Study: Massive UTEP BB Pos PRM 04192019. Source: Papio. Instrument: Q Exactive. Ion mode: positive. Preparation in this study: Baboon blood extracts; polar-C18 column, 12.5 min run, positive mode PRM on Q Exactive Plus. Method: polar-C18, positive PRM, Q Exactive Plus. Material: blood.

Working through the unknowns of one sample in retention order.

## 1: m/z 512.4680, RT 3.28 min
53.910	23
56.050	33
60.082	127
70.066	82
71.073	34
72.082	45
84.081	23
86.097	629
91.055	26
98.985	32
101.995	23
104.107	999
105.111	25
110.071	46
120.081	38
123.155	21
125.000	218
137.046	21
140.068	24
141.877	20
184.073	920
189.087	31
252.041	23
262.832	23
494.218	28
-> Fragments with one fitting formula: 104.107 C5H14NO+, 86.097 C5H12N+, 70.066 C4H8N+, 60.082 C3H10N+. Possible markers: 104.107 (choline). Formula: undetermined. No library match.

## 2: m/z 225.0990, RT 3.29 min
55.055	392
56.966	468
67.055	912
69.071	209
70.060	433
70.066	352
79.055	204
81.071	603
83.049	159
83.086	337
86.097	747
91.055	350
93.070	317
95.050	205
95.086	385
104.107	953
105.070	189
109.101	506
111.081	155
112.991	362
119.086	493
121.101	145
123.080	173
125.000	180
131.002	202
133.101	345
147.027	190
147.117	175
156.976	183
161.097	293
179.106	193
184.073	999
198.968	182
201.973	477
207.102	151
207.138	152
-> Fragments with one fitting formula: 121.101 C9H13+, 119.086 C9H11+, 109.101 C8H13+, 105.070 C8H9+, 104.107 C5H14NO+, 95.086 C7H11+, 93.070 C7H9+, 91.055 C7H7+, 86.097 C5H12N+, 83.086 C6H11+, 81.071 C6H9+, 79.055 C6H7+, 70.066 C4H8N+, 69.071 C5H9+, 67.055 C5H7+, 55.055 C4H7+. Possible markers: 104.107 (choline), 91.055 (benzyl or tropylium), 70.066 (proline immonium). Formula: undetermined. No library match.

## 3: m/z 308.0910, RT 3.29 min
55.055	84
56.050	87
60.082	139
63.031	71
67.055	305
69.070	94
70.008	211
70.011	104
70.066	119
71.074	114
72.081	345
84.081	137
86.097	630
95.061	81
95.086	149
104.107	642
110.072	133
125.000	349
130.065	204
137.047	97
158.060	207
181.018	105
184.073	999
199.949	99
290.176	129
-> Fragments with one fitting formula: 130.065 C9H8N+, 104.107 C5H14NO+, 95.086 C7H11+, 95.061 C5H7N2+, 86.097 C5H12N+, 84.081 C5H10N+, 72.081 C4H10N+, 70.066 C4H8N+, 69.070 C5H9+, 67.055 C5H7+, 60.082 C3H10N+, 56.050 C3H6N+, 55.055 C4H7+. Possible markers: 130.065 (indole methylene), 104.107 (choline). Formula: undetermined. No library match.

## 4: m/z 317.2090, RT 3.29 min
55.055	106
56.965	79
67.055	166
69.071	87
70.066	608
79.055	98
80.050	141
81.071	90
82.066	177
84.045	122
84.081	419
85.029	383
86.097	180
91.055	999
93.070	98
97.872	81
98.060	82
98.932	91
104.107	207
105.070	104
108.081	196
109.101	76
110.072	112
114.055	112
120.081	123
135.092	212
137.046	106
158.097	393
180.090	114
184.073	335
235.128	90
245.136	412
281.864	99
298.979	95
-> Fragments with one fitting formula: 108.081 C7H10N+, 105.070 C8H9+, 104.107 C5H14NO+, 93.070 C7H9+, 91.055 C7H7+, 86.097 C5H12N+, 85.029 C4H5O2+, 84.081 C5H10N+, 84.045 C4H6NO+, 82.066 C5H8N+, 81.071 C6H9+, 80.050 C5H6N+, 79.055 C6H7+, 70.066 C4H8N+, 69.071 C5H9+, 67.055 C5H7+, 55.055 C4H7+. Possible markers: 104.107 (choline), 91.055 (benzyl or tropylium), 84.081 (lysine or pipecolate immonium). Formula: undetermined. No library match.

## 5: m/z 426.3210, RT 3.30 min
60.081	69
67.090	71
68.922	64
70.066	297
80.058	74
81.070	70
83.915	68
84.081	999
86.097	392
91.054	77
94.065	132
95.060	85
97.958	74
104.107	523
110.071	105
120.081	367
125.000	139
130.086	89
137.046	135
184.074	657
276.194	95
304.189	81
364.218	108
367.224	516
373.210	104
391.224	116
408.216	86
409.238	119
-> Fragments with one fitting formula: 120.081 C8H10N+, 104.107 C5H14NO+, 94.065 C6H8N+, 86.097 C5H12N+, 84.081 C5H10N+, 81.070 C6H9+, 70.066 C4H8N+, 60.081 C3H10N+. Possible markers: 120.081 (phenylalanine immonium), 104.107 (choline), 84.081 (lysine or pipecolate immonium). Formula: undetermined. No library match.

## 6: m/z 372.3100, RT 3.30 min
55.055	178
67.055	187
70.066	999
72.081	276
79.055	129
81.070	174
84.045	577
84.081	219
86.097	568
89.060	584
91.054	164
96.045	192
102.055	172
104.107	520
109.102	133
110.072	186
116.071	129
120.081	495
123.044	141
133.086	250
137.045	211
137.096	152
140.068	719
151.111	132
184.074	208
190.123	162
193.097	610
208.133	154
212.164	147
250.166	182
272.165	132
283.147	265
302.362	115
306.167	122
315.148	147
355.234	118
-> Ion formula probably C21H42NO4+. A better scan would help confirm this.
Peaks: 55.055: C4H7+ | 67.055: C5H7+ | 70.066: C4H8N+ | 72.081: C4H10N+ | 79.055: C6H7+ | 81.070: C6H9+ | 84.045: C4H6NO+ | 84.081: C5H10N+ | 86.097: C5H12N+ | 91.054: C7H7+ | 96.045: C5H6NO+ | 102.055: C4H8NO2+ | 104.107: C5H14NO+ | 109.102: C8H13+ | 116.071: C5H10NO2+ | 120.081: C8H10N+ | 123.044: C7H7O2+ | 137.096: C9H13O+ | 151.111: C10H15O+ | 190.123: C12H16NO+ | 212.164: C12H22NO2+

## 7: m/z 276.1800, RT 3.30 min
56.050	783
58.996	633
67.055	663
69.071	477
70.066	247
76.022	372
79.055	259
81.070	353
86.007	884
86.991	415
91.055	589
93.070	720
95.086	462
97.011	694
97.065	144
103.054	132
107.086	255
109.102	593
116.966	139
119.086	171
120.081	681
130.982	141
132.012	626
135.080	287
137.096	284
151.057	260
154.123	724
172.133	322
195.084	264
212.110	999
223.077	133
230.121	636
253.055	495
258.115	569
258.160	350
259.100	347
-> Ion C13H26NO5+, likely [M+H]+ of C13H25NO5; structure open. A better scan would help confirm this.
Peaks: 56.050: C3H6N+ | 67.055: C5H7+ | 69.071: C5H9+ | 70.066: C4H8N+ | 79.055: C6H7+ | 81.070: C6H9+ | 91.055: C7H7+ | 93.070: C7H9+ | 95.086: C7H11+ | 97.065: C6H9O+ | 103.054: C8H7+ | 107.086: C8H11+ | 109.102: C8H13+ | 119.086: C9H11+ | 120.081: C8H10N+ | 135.080: C9H11O+ | 137.096: C9H13O+ | 154.123: C9H16NO+ | 172.133: C9H18NO2+

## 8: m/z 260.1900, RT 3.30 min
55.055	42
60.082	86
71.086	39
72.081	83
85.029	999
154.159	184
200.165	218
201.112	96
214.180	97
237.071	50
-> Fragments with one fitting formula: 154.159 C10H20N+, 72.081 C4H10N+, 60.082 C3H10N+. Formula: undetermined. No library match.

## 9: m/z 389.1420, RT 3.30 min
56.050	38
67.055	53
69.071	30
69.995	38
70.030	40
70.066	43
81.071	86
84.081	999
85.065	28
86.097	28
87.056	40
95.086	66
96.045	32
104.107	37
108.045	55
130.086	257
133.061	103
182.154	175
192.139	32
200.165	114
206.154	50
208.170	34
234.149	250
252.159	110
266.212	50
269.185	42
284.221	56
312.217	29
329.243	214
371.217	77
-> Fragments with one fitting formula: 95.086 C7H11+, 84.081 C5H10N+, 81.071 C6H9+, 67.055 C5H7+. Possible markers: 84.081 (lysine or pipecolate immonium). Formula: undetermined. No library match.

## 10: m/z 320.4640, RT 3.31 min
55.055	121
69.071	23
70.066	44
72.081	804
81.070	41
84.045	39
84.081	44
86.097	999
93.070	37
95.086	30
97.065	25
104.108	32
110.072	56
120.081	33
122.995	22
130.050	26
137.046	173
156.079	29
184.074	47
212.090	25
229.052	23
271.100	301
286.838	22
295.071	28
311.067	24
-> Fragments with one fitting formula: 86.097 C5H12N+, 72.081 C4H10N+, 55.055 C4H7+. Formula: undetermined. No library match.

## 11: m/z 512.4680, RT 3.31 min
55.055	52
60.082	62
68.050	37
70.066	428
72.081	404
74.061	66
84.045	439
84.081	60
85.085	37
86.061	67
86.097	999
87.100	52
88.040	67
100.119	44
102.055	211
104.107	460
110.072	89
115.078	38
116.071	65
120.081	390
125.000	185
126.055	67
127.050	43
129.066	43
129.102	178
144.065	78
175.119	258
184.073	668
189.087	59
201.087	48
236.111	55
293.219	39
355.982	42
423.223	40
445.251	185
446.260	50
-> Fragments with one fitting formula: 116.071 C5H10NO2+, 104.107 C5H14NO+, 102.055 C4H8NO2+, 88.040 C3H6NO2+, 86.097 C5H12N+, 86.061 C4H8NO+, 84.081 C5H10N+, 84.045 C4H6NO+, 74.061 C3H8NO+, 72.081 C4H10N+, 70.066 C4H8N+, 60.082 C3H10N+, 55.055 C4H7+. Possible markers: 104.107 (choline), 84.045 (glutamate or glutamine fragment), 70.066 (proline immonium). Formula: undetermined. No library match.

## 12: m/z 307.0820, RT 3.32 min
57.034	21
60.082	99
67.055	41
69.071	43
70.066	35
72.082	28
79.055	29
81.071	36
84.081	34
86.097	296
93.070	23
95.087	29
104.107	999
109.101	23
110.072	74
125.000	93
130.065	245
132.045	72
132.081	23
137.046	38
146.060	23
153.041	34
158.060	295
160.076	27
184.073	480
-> Fragments with one fitting formula: 130.065 C9H8N+, 104.107 C5H14NO+, 86.097 C5H12N+, 60.082 C3H10N+. Possible markers: 130.065 (indole methylene), 104.107 (choline). Formula: undetermined. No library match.

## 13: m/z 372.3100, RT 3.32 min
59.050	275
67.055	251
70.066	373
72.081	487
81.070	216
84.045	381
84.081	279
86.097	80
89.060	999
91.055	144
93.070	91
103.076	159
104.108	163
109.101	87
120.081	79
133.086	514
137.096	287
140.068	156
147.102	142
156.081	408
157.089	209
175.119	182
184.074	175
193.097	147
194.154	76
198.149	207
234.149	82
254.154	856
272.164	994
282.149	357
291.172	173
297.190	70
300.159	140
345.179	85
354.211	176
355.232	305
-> Ion formula probably C21H42NO4+. The call may need more than this one scan.
Peaks: 59.050: C3H7O+ | 67.055: C5H7+ | 70.066: C4H8N+ | 72.081: C4H10N+ | 81.070: C6H9+ | 84.045: C4H6NO+ | 84.081: C5H10N+ | 86.097: C5H12N+ | 91.055: C7H7+ | 93.070: C7H9+ | 103.076: C5H11O2+ | 104.108: C5H14NO+ | 109.101: C8H13+ | 120.081: C8H10N+ | 137.096: C9H13O+ | 147.102: C7H15O3+ | 194.154: C12H20NO+ | 198.149: C11H20NO2+

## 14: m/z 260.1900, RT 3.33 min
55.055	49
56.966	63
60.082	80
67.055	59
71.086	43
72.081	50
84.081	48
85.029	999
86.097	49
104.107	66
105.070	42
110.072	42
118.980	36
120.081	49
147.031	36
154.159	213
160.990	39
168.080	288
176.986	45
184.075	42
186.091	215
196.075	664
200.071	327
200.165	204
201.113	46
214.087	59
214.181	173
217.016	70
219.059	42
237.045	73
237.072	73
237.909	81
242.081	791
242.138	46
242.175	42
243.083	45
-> Fragments with one fitting formula: 154.159 C10H20N+, 72.081 C4H10N+, 67.055 C5H7+, 60.082 C3H10N+. Formula: undetermined. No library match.

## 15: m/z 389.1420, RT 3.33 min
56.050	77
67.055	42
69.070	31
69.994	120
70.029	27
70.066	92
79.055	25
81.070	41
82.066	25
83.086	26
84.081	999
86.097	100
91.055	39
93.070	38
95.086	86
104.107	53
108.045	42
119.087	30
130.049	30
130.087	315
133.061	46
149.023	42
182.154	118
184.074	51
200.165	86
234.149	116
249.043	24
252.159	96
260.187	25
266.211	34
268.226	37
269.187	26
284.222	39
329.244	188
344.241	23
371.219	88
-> Fragments with one fitting formula: 104.107 C5H14NO+, 95.086 C7H11+, 86.097 C5H12N+, 84.081 C5H10N+, 70.066 C4H8N+, 56.050 C3H6N+. Possible markers: 84.081 (lysine or pipecolate immonium). Formula: undetermined. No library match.

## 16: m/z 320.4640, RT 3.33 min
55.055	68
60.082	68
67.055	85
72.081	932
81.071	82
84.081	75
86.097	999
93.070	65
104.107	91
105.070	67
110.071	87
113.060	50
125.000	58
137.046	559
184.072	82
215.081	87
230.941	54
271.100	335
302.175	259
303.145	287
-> Fragments with one fitting formula: 104.107 C5H14NO+, 93.070 C7H9+, 86.097 C5H12N+, 84.081 C5H10N+, 81.071 C6H9+, 72.081 C4H10N+, 67.055 C5H7+, 60.082 C3H10N+, 55.055 C4H7+. Formula: undetermined. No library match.
